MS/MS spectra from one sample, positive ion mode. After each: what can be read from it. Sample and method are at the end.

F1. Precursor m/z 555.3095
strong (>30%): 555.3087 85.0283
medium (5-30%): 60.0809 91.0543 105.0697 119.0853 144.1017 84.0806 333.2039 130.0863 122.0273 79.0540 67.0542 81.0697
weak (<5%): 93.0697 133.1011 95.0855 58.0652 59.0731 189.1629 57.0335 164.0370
Ranked ion formulas (unconfirmed): C28H47N2O7S+ (score 0.48, explains 100%). By mass alone: 144.1017 C7H14NO2+, 130.0863 C6H12NO2+, 119.0853 C9H11+, 105.0697 C8H9+, 93.0697 C7H9+, 91.0543 C7H7+, 85.0283 C4H5O2+, 84.0806 C5H10N+, 81.0697 C6H9+, 79.0540 C6H7+, 67.0542 C5H7+, 60.0809 C3H10N+. Possible markers: 85.0283 (the acylcarnitine marker). Elutes at 5.8 min.

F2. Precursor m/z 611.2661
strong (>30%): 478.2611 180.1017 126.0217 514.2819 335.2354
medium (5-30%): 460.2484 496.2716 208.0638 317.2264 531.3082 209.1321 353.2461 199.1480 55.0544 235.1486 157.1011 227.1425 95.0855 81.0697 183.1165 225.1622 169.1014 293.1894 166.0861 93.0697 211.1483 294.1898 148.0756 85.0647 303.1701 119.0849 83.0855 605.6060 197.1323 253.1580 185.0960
Ion C26H47N2O10S2+, likely [M+NH4]+ of C26H43NO10S2; structure open. Confidence 0.83. Elutes at 5.5 min.
Possible structures for C26H43NO10S2 [M+NH4]+ (probability): CC(CCC(=O)NCCS(=O)(=O)O)C1CCC2C3C(=O)CC4CC(OS(=O)(=O)O)CCC4(C)C3CC(O)C12C (in silico), p=0.06; CC(CCC(=O)NCCS(=O)(=O)O)C1CCC2C3C(OS(=O)(=O)O)CC4CC(=O)CCC4(C)C3CC(O)C12C (in silico), p=0.04; not listed, p=0.90
Peaks: 55.0544 = C4H7+; 81.0697 = C6H9+; 83.0855 = C6H11+; 85.0647 = C5H9O+; 93.0697 = C7H9+; 95.0855 = C7H11+; 119.0849 = C9H11+; 126.0217 = C2H8NO3S+; 148.0756 = C9H10NO+; 157.1011 = C12H13+; 166.0861 = C9H12NO2+; 169.1014 = C13H13+; 180.1017 = C10H14NO2+; 183.1165 = C14H15+; 185.0960 = C13H13O+; 197.1323 = C15H17+; 199.1480 = C15H19+; 208.0638 = C7H14NO4S+; 211.1483 = C16H19+; 227.1425 = C16H19O+; 235.1486 = C18H19+; 294.1898 = C13H28NO6+; 303.1701 = C17H23N2O3+; 460.2484 = C23H40O7S+•; 514.2819 = C26H44NO7S+ loss of H3NO3S; 531.3082 = C26H47N2O7S+ loss of SO3

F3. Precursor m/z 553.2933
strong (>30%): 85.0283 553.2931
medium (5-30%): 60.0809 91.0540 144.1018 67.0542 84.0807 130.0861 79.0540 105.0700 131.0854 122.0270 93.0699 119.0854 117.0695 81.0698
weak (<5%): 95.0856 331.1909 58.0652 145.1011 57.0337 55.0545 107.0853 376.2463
Ranked ion formulas (unconfirmed): C28H45N2O7S+ (score 0.41, explains 100%). By mass alone: 144.1018 C7H14NO2+, 131.0854 C10H11+, 130.0861 C6H12NO2+, 119.0854 C9H11+, 117.0695 C9H9+, 105.0700 C8H9+, 93.0699 C7H9+, 91.0540 C7H7+, 85.0283 C4H5O2+, 84.0807 C5H10N+, 81.0698 C6H9+, 79.0540 C6H7+, 67.0542 C5H7+, 60.0809 C3H10N+. Possible markers: 85.0283 (the acylcarnitine marker). Elutes at 5.5 min.

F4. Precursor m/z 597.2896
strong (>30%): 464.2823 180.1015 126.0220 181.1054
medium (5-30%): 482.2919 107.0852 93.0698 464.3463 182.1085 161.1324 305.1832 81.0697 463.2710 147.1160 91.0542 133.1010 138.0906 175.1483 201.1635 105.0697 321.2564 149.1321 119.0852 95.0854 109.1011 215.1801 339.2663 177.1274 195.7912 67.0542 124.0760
Ion C26H49N2O9S2+, likely [M+NH4]+ of C26H45NO9S2; structure open. Confidence 0.72. Elutes at 5.9 min.
Possible structures for C26H45NO9S2 [M+NH4]+ (probability): Taurochenodeoxycholic acid 3-sulfate, CC(CCC(=O)NCCS(=O)(=O)O)C1CCC2C3C(O)CC4CC(OS(=O)(=O)O)CCC4(C)C3CCC12C, p=0.19; Taurochenodeoxycholic acid 7-sulfate, CC(CCC(=O)NCCS(=O)(=O)O)C1CCC2C3C(OS(=O)(=O)O)CC4CC(O)CCC4(C)C3CCC12C, p=0.05; not listed, p=0.76
Peaks: 67.0542 = C5H7+; 81.0697 = C6H9+; 91.0542 = C7H7+; 93.0698 = C7H9+; 95.0854 = C7H11+; 105.0697 = C8H9+; 107.0852 = C8H11+; 109.1011 = C8H13+; 119.0852 = C9H11+; 124.0760 = C7H10NO+; 126.0220 = C2H8NO3S+; 133.1010 = C10H13+; 138.0906 = C8H12NO+; 147.1160 = C11H15+; 149.1321 = C11H17+; 161.1324 = C12H17+; 175.1483 = C13H19+; 177.1274 = C12H17O+; 180.1015 = C10H14NO2+; 201.1635 = C15H21+; 215.1801 = C16H23+; 339.2663 = C24H35O+; 463.2710 = C23H43O7S+

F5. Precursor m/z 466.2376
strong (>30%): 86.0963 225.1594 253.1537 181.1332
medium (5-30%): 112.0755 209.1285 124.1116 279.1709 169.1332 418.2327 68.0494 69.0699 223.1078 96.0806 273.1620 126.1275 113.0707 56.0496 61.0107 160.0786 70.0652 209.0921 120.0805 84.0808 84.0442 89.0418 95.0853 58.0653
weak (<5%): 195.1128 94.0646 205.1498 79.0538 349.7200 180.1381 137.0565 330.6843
Ranked ion formulas (unconfirmed): C23H36N3O5S+ (score 0.11, explains 100%). Mass differences fit CH4S to 418.2327. By mass alone: 126.1275 C8H16N+, 124.1116 C8H14N+, 120.0805 C8H10N+, 113.0707 C5H9N2O+, 112.0755 C6H10NO+, 96.0806 C6H10N+, 95.0853 C7H11+, 86.0963 C5H12N+, 84.0808 C5H10N+, 84.0442 C4H6NO+, 70.0652 C4H8N+, 69.0699 C5H9+, 68.0494 C4H6N+, 58.0653 C3H8N+, 56.0496 C3H6N+. Possible markers: 86.0963 (leucine or isoleucine immonium). Elutes at 5.6 min.

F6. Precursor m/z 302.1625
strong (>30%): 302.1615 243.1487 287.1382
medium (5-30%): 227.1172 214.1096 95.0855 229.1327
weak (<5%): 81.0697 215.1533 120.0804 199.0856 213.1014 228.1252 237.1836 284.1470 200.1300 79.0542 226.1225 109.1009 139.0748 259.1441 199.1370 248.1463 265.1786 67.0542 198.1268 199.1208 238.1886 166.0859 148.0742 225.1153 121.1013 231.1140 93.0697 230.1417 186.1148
By mass alone: 120.0804 C8H10N+, 95.0855 C7H11+, 81.0697 C6H9+, 79.0542 C6H7+. Elutes at 5.6 min.

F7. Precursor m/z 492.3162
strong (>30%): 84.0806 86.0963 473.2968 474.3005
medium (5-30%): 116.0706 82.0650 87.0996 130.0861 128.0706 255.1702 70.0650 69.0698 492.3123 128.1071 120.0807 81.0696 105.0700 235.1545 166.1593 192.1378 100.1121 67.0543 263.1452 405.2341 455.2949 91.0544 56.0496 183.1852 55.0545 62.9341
Best ion formula, uncertain: C27H43N2O6+. The selected precursor is its M+1 isotope peak. Confidence 0.57. Elutes at 5.7 min.

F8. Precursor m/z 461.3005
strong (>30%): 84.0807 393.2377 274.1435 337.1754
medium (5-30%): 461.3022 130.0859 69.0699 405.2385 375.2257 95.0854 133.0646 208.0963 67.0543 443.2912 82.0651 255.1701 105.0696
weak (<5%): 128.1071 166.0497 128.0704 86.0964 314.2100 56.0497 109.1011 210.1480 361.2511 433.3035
Ion C26H41N2O5+, likely [M+H]+ of C26H40N2O5; structure open. Confidence 0.87. Elutes at 5.7 min.
Peaks: 67.0543 = C5H7+; 69.0699 = C5H9+; 82.0651 = C5H8N+; 84.0807 = C5H10N+; 95.0854 = C7H11+; 105.0696 = C8H9+; 128.0704 = C6H10NO2+; 128.1071 = C7H14NO+; 130.0859 = C6H12NO2+; 133.0646 = C9H9O+; 166.0497 = C8H8NO3+; 208.0963 = C11H14NO3+; 255.1701 = C13H23N2O3+; 274.1435 = C16H20NO3+; 337.1754 = C17H25N2O5+; 375.2257 = C21H31N2O4+ loss of C5H10O; 393.2377 = C21H33N2O5+ loss of C5H8; 405.2385 = C22H33N2O5+ loss of C4H8; 443.2912 = C26H39N2O4+ loss of H2O; 461.3022 = C26H41N2O5+ (precursor)

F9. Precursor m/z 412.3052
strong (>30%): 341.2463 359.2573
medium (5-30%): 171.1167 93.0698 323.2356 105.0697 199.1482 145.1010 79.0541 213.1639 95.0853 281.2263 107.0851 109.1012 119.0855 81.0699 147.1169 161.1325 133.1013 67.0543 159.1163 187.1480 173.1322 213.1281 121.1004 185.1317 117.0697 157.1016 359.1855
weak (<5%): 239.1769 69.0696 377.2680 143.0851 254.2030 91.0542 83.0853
[M+NH4]+ of C23H38O5; best candidate, uncertain: Norcholic acid, CC(CC(=O)O)C1CCC2C3C(O)CC4CC(O)CCC4(C)C3CC(O)C12C. Confidence 0.51. Elutes at 5.7 min.
Possible structures for C23H38O5 [M+NH4]+ (probability): Norcholic acid, CC(CC(=O)O)C1CCC2C3C(O)CC4CC(O)CCC4(C)C3CC(O)C12C, p=0.51; CC(CCC(=O)O)C1CCC2C1C(O)CC1C2C(O)CC2CC(O)CCC21C, p=0.08; CC(CCC(=O)O)C1CCC2C3C(O)CC4CC(O)CCC4C3CC(O)C12C, p=0.05; Noravicholic acid, CC(CC(=O)O)C1C(O)CC2C3C(O)CC4CC(O)CCC4(C)C3CCC21C, p=0.04; CC(CCC(=O)O)C1C(O)CC2C1CCC1C2C(O)CC2CC(O)CCC21C, p=0.04; not listed, p=0.28
Peaks: 67.0543 = C5H7+; 69.0696 = C5H9+; 79.0541 = C6H7+; 81.0699 = C6H9+; 83.0853 = C6H11+; 91.0542 = C7H7+; 93.0698 = C7H9+; 95.0853 = C7H11+; 105.0697 = C8H9+; 107.0851 = C8H11+; 109.1012 = C8H13+; 117.0697 = C9H9+; 119.0855 = C9H11+; 121.1004 = C9H13+; 133.1013 = C10H13+; 143.0851 = C11H11+; 145.1010 = C11H13+; 147.1169 = C11H15+; 157.1016 = C12H13+; 159.1163 = C12H15+; 161.1325 = C12H17+; 171.1167 = C13H15+; 173.1322 = C13H17+; 185.1317 = C14H17+; 187.1480 = C14H19+; 199.1482 = C15H19+; 213.1281 = C15H17O+; 213.1639 = C16H21+; 281.2263 = C21H29+; 323.2356 = C23H31O+ loss of H11NO4; 341.2463 = C23H33O2+ loss of H9NO3; 359.2573 = C23H35O3+ loss of 2 H2O + NH3; 377.2680 = C23H37O4+ loss of H2O + NH3

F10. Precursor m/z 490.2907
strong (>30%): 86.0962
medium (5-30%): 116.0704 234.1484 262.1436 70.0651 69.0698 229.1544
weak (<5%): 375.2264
Ion C26H40N3O6+, likely [M+H]+ of C26H39N3O6; structure open. Confidence 0.86. Elutes at 5.6 min.
Peaks: 69.0698 = C5H9+; 70.0651 = C4H8N+; 86.0962 = C5H12N+; 116.0704 = C5H10NO2+; 229.1544 = C11H21N2O3+; 234.1484 = C14H20NO2+; 262.1436 = C15H20NO3+

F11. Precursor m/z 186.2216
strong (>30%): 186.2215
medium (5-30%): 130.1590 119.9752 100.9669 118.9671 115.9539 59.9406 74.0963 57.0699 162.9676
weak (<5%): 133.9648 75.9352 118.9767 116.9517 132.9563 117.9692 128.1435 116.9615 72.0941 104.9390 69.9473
Composition C12H28N+; not identified further. Elutes at 5.5 min.

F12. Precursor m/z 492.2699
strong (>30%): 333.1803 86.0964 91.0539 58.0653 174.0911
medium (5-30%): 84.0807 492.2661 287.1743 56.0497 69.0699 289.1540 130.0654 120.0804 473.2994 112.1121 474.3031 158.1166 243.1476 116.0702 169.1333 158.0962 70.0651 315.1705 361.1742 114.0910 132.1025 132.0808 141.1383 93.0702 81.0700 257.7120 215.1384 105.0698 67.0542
Best ion formula, uncertain: C25H38N3O7+. Confidence 0.52. Elutes at 5.7 min.
Peaks: 56.0497 = C3H6N+; 58.0653 = C3H8N+; 67.0542 = C5H7+; 69.0699 = C5H9+; 70.0651 = C4H8N+; 81.0700 = C6H9+; 84.0807 = C5H10N+; 86.0964 = C5H12N+; 91.0539 = C7H7+; 93.0702 = C7H9+; 105.0698 = C8H9+; 112.1121 = C7H14N+; 114.0910 = C6H12NO+; 116.0702 = C5H10NO2+; 120.0804 = C8H10N+; 130.0654 = C9H8N+; 132.0808 = C9H10N+; 132.1025 = C6H14NO2+; 141.1383 = C8H17N2+; 158.0962 = C11H12N+; 158.1166 = C8H16NO2+; 169.1333 = C9H17N2O+; 174.0911 = C11H12NO+; 215.1384 = C10H19N2O3+; 287.1743 = C17H23N2O2+; 289.1540 = C16H21N2O3+; 315.1705 = C18H23N2O3+; 333.1803 = C18H25N2O4+; 361.1742 = C19H25N2O5+; 492.2661 = C25H38N3O7+ (precursor)

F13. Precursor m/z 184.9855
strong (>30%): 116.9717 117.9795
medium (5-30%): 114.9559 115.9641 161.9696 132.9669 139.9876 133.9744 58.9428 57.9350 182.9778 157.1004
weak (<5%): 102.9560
Reads as inorganic or metal-containing ion. Confidence 0.80. Elutes at 5.8 min.

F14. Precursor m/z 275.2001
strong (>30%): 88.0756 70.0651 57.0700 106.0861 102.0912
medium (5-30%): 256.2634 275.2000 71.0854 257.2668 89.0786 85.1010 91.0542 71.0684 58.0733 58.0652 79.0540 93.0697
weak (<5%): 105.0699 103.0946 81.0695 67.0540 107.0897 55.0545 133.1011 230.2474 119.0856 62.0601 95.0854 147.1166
By mass alone: 93.0697 C7H9+, 91.0542 C7H7+, 85.1010 C6H13+, 79.0540 C6H7+, 71.0854 C5H11+, 70.0651 C4H8N+, 58.0652 C3H8N+, 57.0700 C4H9+. Possible markers: 70.0651 (proline immonium). Elutes at 5.8 min.

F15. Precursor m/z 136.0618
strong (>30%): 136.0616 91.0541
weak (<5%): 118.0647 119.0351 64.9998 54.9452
Composition C5H6N5+; not identified further. Elutes at 5.5 min.

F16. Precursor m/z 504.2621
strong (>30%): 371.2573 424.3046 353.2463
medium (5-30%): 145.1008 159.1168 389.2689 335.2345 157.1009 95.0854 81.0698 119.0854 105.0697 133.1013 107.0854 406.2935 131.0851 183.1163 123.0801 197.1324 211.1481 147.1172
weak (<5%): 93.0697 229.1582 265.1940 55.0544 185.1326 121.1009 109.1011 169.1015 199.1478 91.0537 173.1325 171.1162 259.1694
Composition C24H42NO8S+; not identified further. Much of the strong signal is not assigned to this ion. Elutes at 5.7 min.

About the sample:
Source: Mus musculus
MS platform: Q Exactive
Method: Q Exactive
Material: feces
Strain: C57BL/6J
Title: Hyperglycemic Gut Antibiotic Resilience
